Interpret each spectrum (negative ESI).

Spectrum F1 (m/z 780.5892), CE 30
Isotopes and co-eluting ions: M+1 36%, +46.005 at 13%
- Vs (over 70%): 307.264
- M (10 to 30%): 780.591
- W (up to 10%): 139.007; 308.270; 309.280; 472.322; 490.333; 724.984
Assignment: Tentatively the lipid PE O-40:4 (C45H84NO7P, [M-H]-). A better scan would help confirm this. Retention time: 16.8 min.
Peak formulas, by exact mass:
- 307.264: C20H35O2-
- 309.280: C20H37O2-
- 780.591: C45H83NO7P- (precursor)

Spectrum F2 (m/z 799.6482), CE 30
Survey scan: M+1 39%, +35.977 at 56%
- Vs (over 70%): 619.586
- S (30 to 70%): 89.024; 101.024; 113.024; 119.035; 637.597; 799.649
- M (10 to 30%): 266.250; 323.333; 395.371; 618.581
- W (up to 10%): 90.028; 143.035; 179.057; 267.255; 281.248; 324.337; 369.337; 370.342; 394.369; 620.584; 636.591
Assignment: Composition C46H88NO9-; not identified further. The selected precursor is its M+1 isotope peak. Retention time: 16.8 min.

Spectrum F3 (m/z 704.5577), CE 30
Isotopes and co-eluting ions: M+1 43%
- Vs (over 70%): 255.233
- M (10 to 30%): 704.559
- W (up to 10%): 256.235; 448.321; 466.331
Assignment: Ion C39H79NO7P-, likely [M-H]- of C39H80NO7P; structure open. Likely class: Glycerophospholipids. Retention time: 16.8 min.
Peak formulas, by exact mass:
- 255.233: C16H31O2-
- 466.331: C23H49NO6P-
- 704.559: C39H79NO7P- (precursor)

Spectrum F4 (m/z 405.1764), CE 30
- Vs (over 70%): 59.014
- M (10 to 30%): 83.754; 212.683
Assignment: Composition C18H29O10-; not identified further. A better scan would help confirm this. The spectrum may be mixed. Retention time: 16.7 min.
Peak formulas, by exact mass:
- 59.014: C2H3O2-

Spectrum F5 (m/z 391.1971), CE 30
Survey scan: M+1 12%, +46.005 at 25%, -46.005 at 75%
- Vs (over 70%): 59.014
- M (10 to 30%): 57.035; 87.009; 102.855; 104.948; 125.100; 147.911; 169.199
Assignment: Ion formula probably C18H31O9-. A better scan would help confirm this. Retention time: 16.8 min.
Peak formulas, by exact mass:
- 57.035: C3H5O-
- 59.014: C2H3O2-
- 87.009: C3H3O3-

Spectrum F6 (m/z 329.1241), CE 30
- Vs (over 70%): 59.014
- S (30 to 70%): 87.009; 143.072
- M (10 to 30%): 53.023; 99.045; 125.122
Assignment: Ion formula probably C15H21O8-. A better scan would help confirm this. The spectrum may be mixed. Retention time: 16.8 min.
Peak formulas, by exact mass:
- 59.014: C2H3O2-
- 87.009: C3H3O3-
- 99.045: C5H7O2-
- 143.072: C7H11O3-

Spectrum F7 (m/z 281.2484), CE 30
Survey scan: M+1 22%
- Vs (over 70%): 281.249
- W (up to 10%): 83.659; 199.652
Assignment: Composition C18H33O2-; not identified further. Possibly formed in the source. Retention time: 16.8 min.

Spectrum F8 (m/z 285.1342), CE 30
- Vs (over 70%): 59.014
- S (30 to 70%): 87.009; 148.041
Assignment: Ion C14H21O6-, likely [M-H]- of C14H22O6; structure open. The spectrum may be mixed. Retention time: 16.8 min.
Peak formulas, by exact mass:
- 59.014: C2H3O2-
- 87.009: C3H3O3-

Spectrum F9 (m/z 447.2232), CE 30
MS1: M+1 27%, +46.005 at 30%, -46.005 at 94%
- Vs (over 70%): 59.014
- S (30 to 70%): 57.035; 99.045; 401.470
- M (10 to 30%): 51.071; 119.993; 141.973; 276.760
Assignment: Composition C21H35O10-; not identified further. A better scan would help confirm this. Retention time: 16.8 min.
Peak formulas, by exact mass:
- 57.035: C3H5O-
- 59.014: C2H3O2-
- 99.045: C5H7O2-

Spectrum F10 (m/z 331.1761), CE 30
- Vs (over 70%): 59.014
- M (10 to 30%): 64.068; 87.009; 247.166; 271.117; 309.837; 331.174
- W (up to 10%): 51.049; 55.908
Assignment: Ion formula probably C16H27O7-. A better scan would help confirm this. The spectrum may be mixed. Retention time: 16.8 min.
Peak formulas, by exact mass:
- 59.014: C2H3O2-
- 87.009: C3H3O3-
- 331.174: C16H27O7- (precursor)

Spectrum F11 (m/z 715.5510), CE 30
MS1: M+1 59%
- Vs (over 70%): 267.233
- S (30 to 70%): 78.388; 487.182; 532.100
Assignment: Ion formula probably C44H75O7-. A better scan would help confirm this. Some main peaks are unassigned, so the spectrum may be mixed. Retention time: 16.8 min.

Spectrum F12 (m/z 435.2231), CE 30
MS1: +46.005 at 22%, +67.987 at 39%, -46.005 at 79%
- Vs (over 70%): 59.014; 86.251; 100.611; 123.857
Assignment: Ion formula probably C20H35O10-. A better scan would help confirm this. Some main peaks are unassigned, so the spectrum may be mixed. Retention time: 16.8 min.

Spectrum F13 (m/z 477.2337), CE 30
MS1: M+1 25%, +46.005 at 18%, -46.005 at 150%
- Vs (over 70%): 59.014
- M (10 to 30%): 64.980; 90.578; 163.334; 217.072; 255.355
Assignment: Ion formula probably C22H37O11-. Retention time: 16.8 min.
Peak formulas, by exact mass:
- 59.014: C2H3O2-
- 217.072: C9H13O6-

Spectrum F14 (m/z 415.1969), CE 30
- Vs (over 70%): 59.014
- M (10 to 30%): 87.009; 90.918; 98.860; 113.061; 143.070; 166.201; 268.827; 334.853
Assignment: Composition C20H31O9-; not identified further. A better scan would help confirm this. The spectrum may be mixed. Retention time: 16.8 min.
Peak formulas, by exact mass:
- 59.014: C2H3O2-
- 87.009: C3H3O3-
- 113.061: C6H9O2-

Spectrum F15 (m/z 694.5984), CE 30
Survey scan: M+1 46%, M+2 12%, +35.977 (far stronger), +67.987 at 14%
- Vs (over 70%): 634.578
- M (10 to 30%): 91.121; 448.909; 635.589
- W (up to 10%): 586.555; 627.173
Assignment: Ion formula probably C42H80NO6-. Retention time: 16.8 min.
Peak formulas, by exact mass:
- 586.555: C39H72NO2-
- 634.578: C40H76NO4- (C2H4O2 lost)

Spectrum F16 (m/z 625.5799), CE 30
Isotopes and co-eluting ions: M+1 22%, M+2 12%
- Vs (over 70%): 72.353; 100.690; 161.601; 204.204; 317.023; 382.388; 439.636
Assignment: Ion formula probably C38H75N2O4-. The selected precursor is its M+2 isotope peak. Retention time: 16.8 min.

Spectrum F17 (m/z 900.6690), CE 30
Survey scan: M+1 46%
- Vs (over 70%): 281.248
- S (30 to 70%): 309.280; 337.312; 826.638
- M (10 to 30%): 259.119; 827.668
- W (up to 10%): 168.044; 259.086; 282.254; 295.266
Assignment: Ion C50H95NO10P-, likely [M+CH3COO]- of C48H92NO8P; structure open. Likely class: Glycerophospholipids. Retention time: 16.7 min.
Peak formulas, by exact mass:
- 168.044: C11H6NO-
- 259.119: C12H19O6-
- 281.248: C18H33O2-
- 309.280: C20H37O2-
- 337.312: C22H41O2-

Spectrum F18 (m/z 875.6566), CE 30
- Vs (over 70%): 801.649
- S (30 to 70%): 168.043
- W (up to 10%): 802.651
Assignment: Composition C48H93NO10P-; not identified further. The selected precursor is its M+1 isotope peak. The spectrum may be mixed. Retention time: 16.8 min.

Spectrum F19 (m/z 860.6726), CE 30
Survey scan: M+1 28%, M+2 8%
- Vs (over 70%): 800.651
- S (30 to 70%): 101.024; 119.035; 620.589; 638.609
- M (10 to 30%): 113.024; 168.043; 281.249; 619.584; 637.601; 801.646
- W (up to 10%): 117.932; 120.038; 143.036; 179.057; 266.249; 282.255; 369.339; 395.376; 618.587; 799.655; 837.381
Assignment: Ion formula probably C48H92NO11-. The selected precursor is its M+2 isotope peak. Retention time: 16.8 min.

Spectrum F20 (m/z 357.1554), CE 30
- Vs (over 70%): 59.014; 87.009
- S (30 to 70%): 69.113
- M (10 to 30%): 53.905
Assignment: Composition C17H25O8-; not identified further. The spectrum may be mixed. Retention time: 16.8 min.
Peak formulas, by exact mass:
- 59.014: C2H3O2-
- 87.009: C3H3O3-

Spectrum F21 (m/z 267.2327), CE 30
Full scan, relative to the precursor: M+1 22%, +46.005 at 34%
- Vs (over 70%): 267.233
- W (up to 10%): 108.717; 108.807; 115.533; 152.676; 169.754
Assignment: Composition C17H31O2-; not identified further. A better scan would help confirm this. Retention time: 16.8 min.

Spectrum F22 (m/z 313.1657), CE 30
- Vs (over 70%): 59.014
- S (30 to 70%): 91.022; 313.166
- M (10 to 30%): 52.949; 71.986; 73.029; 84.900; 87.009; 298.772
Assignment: Ion formula probably C16H25O6-. A better scan would help confirm this. The spectrum may be mixed. Retention time: 16.8 min.
Peak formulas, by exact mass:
- 59.014: C2H3O2-
- 73.029: C3H5O2-
- 87.009: C3H3O3-
- 313.166: C16H25O6- (precursor)

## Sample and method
Organism or sample type: Caenorhabditis elegans
Instrument: Thermo Orbitrap ID-X Tribrid
Sample: material: whole worms (day 1 adults); time: day 1 adult; method: negative mode lipidomics, C18; medium: NGM plates with OP50, 51 mM NaCl; genotype: wild type; chromatography: Reversed phase; Thermo Accucore Vanquish C18+ UHPLC (100 x 2.1mm, 1.5um)
Dataset: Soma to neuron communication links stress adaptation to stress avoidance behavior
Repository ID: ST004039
